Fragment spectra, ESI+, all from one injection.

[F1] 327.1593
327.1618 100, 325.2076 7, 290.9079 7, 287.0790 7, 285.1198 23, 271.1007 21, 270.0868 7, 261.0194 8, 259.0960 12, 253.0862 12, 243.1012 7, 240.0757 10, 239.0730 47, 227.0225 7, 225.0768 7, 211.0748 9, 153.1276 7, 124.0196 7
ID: Tentative composition C20H23O4+. Retention 342 s.

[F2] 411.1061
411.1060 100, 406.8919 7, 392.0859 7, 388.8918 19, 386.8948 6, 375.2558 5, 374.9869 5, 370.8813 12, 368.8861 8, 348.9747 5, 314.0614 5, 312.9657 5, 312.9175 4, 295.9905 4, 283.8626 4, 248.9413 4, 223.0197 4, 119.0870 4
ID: Tentative composition C20H20NaO8+. This scan alone may not settle the call. Retention 359 s.

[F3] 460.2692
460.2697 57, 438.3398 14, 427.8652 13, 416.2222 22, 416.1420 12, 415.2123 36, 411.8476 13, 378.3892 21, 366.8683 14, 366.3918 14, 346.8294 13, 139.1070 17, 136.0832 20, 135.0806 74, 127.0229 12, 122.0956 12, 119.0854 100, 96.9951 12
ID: Neutral losses: C2H7N to 415.2123. By mass alone: 119.0854 C9H11+. Retention 365 s.

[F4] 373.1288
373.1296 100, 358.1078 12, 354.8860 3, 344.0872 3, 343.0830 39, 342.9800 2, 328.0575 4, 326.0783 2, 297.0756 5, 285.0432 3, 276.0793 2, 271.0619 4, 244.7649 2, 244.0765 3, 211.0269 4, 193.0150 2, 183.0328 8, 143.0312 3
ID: [M+H]+ of C20H20O7; a weak lead is Tangeritin, COc1ccc(-c2cc(=O)c3c(OC)c(OC)c(OC)c(OC)c3o2)cc1 or something close to it. Class: Flavonoids. (p = 0.55). Retention 342 s.
Possible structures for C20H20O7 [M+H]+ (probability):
  Tangeritin, COc1ccc(-c2cc(=O)c3c(OC)c(OC)c(OC)c(OC)c3o2)cc1, p=34%
  none of these, p=66%
Fragment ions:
  271.0619 C15H11O5+ (loss of C5H10O2)
  297.0756 C17H13O5+ (loss of C3H8O2)
  343.0830 C18H15O7+ (loss of C2H6)
  373.1296 C20H21O7+ (precursor)

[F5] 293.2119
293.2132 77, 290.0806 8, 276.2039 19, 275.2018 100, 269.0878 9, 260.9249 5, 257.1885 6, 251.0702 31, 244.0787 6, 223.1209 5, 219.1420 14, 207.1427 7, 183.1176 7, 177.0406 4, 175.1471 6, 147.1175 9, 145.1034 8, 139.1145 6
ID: Ion C18H29O3+, likely [M+H]+ of C18H28O3; structure open. (p = 0.73). Retention 388 s.
Fragment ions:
  147.1175 C11H15+ (loss of C7H14O3)
  175.1471 C13H19+ (loss of C5H10O3)
  257.1885 C18H25O+ (loss of 2 H2O)
  275.2018 C18H27O2+ (loss of H2O)
  293.2132 C18H29O3+ (precursor)

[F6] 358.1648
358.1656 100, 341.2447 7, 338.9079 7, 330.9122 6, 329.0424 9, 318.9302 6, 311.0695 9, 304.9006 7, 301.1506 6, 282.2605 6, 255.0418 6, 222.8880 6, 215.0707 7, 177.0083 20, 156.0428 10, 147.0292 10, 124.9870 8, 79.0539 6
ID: Tentative composition C20H24NO5+. This scan alone may not settle the call. Retention 383 s.

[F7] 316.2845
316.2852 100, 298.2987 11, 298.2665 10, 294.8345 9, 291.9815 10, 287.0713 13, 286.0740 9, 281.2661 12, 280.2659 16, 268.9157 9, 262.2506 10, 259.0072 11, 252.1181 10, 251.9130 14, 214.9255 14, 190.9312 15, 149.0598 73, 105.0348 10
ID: Tentative composition C18H38NO3+. Retention 359 s.

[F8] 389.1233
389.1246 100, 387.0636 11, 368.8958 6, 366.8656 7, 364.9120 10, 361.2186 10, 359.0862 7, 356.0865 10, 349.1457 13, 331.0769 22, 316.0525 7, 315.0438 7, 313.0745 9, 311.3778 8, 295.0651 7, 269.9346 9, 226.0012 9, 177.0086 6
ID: The ion is C20H21O8+. This scan alone may not settle the call. Retention 353 s.

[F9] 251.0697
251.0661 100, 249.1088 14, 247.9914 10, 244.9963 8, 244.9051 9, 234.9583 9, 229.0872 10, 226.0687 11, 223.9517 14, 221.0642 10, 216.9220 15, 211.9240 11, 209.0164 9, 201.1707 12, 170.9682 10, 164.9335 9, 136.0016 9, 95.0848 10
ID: Tentative composition C14H12NaO3+. Another ion of the same compound would help confirm this. Retention 348 s.

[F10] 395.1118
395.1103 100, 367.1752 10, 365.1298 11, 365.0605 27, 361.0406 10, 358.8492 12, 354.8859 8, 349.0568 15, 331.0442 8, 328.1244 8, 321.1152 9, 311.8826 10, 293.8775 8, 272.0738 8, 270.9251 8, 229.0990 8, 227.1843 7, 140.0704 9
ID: The ion is C20H20NaO7+. This scan alone may not settle the call. Retention 341 s.

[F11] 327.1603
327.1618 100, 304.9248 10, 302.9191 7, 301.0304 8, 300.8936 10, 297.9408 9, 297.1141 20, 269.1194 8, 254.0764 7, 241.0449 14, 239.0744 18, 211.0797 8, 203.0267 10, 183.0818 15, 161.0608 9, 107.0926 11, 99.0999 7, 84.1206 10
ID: Tentative composition C20H23O4+. Retention 377 s.

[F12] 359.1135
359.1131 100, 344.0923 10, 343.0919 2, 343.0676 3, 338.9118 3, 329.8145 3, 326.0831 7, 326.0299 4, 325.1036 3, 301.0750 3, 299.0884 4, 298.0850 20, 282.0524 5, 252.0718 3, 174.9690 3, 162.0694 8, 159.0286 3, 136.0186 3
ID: Ion C19H19O7+, likely [M+H]+ of C19H18O7; structure open. Retention 337 s.

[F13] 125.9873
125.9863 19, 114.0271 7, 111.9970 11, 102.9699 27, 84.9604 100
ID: Likely inorganic or metal-containing ion. (p = 0.80). Retention 346 s.

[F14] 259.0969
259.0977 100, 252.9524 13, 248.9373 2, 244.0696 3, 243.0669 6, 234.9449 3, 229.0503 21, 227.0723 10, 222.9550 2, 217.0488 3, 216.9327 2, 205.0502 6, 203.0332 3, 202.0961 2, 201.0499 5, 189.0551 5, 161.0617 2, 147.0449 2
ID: [M+H]+ of C15H14O4; a weak lead is Xanthoxyletin, COc1c2c(cc3oc(=O)ccc13)OC(C)(C)C=C2 or something close to it. Class: Coumarins and derivatives. (p = 0.55). Retention 364 s.
Possible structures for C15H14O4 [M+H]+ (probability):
  Xanthoxyletin, COc1c2c(cc3oc(=O)ccc13)OC(C)(C)C=C2, p=25%
  4-methoxy-8,8-dimethylpyrano[2,3-f]chromen-2-one, COc1cc(=O)oc2c3c(ccc12)OC(C)(C)C=C3, p=10%
  Alloxanthoxyletin, COc1cc2oc(=O)ccc2c2c1C=CC(C)(C)O2, p=10%
  5-Methoxyseselin, COc1cc2c(c3oc(=O)ccc13)C=CC(C)(C)O2, p=6%
  none of these, p=49%
Fragment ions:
  147.0449 C9H7O2+ (loss of C6H8O2)
  189.0551 C11H9O3+ (loss of C4H6O)
  203.0332 C11H7O4+ (loss of C4H8)
  205.0502 C11H9O4+ (loss of C4H6)
  217.0488 C12H9O4+ (loss of C3H6)
  229.0503 C13H9O4+ (loss of C2H6)
  243.0669 C14H11O4+ (loss of CH4)
  259.0977 C15H15O4+ (precursor)

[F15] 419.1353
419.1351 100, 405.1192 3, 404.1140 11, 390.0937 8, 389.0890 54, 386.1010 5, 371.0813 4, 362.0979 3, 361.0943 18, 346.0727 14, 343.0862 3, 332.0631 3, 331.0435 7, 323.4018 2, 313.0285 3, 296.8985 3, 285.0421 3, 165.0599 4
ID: [M+H]+ of C21H22O9; a weak lead is 7-Hydroxy-3,3',4',5,6,8-hexamethoxyflavone, COc1ccc(-c2oc3c(OC)c(O)c(OC)c(OC)c3c(=O)c2OC)cc1OC or something close to it. Class: Flavonoids. (p = 0.52). Retention 338 s.
Possible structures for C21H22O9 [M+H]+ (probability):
  COc1ccc(-c2oc3c(OC)c(OC)c(OC)c(O)c3c(=O)c2OC)cc1OC, p=30%
  Natsudaidain, COc1ccc(-c2oc3c(OC)c(OC)c(OC)c(OC)c3c(=O)c2O)cc1OC, p=7%
  7-Hydroxy-3,3',4',5,6,8-hexamethoxyflavone, COc1ccc(-c2oc3c(OC)c(O)c(OC)c(OC)c3c(=O)c2OC)cc1OC, p=5%
  Gardenin A, COc1cc(-c2cc(=O)c3c(O)c(OC)c(OC)c(OC)c3o2)cc(OC)c1OC, p=3%
  none of these, p=55%
Fragment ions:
  331.0435 C16H11O8+ (loss of C5H12O)
  361.0943 C18H17O8+ (loss of C3H6O)
  389.0890 C19H17O9+ (loss of C2H6)
  419.1351 C21H23O9+ (precursor)

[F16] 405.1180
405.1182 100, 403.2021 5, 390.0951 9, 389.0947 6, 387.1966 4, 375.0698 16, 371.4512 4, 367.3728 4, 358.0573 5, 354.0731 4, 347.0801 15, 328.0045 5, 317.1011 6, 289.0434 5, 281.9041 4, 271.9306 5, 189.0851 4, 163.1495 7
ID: Ion C20H21O9+, likely [M+H]+ of C20H20O9; structure open. Retention 356 s.

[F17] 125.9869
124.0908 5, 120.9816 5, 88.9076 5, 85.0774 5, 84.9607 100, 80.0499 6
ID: Likely inorganic or metal-containing ion. (p = 0.80). Retention 378 s.

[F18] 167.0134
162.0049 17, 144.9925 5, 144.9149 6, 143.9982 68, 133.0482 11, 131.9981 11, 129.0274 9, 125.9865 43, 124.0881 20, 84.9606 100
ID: Probably not a sample metabolite as such: calcium adduct ion, CaC5H7N2O2+. This scan alone may not settle the call. (p = 0.83). Retention 379 s.

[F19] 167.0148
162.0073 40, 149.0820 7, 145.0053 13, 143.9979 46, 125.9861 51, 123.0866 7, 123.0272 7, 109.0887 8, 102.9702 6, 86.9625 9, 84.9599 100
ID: Probably not a sample metabolite as such: manganese adduct ion, MnC6H10NO+. (p = 0.63). Retention 349 s.

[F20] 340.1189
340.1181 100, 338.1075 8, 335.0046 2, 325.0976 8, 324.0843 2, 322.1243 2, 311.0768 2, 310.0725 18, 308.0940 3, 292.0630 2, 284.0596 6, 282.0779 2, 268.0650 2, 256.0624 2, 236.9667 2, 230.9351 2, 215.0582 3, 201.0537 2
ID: Tentative composition C19H18NO5+. This scan alone may not settle the call. (p = 0.83). Retention 351 s.
Fragment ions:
  201.0537 C12H9O3+ (loss of C7H9NO2)
  256.0624 C14H10NO4+ (loss of C5H8O)
  282.0779 C16H12NO4+ (loss of C3H6O)
  308.0940 C18H14NO4+ (loss of CH4O)
  310.0725 C17H12NO5+ (loss of C2H6)
  324.0843 C18H14NO5+ (loss of CH4)
  340.1181 C19H18NO5+ (precursor)

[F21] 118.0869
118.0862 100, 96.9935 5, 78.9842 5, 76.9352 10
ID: Tentative composition C5H12NO2+. Retention 338 s.

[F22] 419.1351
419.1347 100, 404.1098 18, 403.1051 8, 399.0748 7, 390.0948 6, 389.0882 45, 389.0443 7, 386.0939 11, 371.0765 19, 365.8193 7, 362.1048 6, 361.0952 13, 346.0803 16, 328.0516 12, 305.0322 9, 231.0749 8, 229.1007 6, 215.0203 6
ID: Ion C21H23O9+, likely [M+H]+ of C21H22O9; structure open. Retention 377 s.

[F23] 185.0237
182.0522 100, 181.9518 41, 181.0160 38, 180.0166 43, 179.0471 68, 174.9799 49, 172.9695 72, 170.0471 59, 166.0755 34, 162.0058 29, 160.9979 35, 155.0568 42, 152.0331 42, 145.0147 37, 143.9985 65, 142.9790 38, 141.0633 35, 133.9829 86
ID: Tentative composition C11H5O3+. Another ion of the same compound would help confirm this. Much of the strong signal is not assigned to this ion. Retention 390 s.

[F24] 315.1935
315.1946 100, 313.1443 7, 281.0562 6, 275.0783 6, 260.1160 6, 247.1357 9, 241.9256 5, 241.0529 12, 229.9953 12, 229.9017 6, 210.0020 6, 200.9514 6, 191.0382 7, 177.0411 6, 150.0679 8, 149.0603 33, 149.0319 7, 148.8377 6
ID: Tentative composition C18H28NaO3+. Another ion of the same compound would help confirm this. Retention 388 s.

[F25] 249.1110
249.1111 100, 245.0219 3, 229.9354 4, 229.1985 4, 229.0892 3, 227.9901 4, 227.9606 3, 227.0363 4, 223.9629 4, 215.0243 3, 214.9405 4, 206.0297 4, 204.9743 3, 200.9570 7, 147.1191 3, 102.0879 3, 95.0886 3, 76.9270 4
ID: Tentative composition C12H18NaO4+. Another ion of the same compound would help confirm this. Retention 349 s.

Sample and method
Organism: Citrus sinensis
MS platform: maXis 4G
Study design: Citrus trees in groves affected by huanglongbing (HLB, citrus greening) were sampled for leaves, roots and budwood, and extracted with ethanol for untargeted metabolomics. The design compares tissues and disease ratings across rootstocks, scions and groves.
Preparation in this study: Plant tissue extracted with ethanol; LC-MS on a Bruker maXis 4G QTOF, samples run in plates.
Hlb disease rating: 1
Material: Budwood
Strain: Hamlin
Genotype: rootstock: Swingle
Health: Survivor
Dataset: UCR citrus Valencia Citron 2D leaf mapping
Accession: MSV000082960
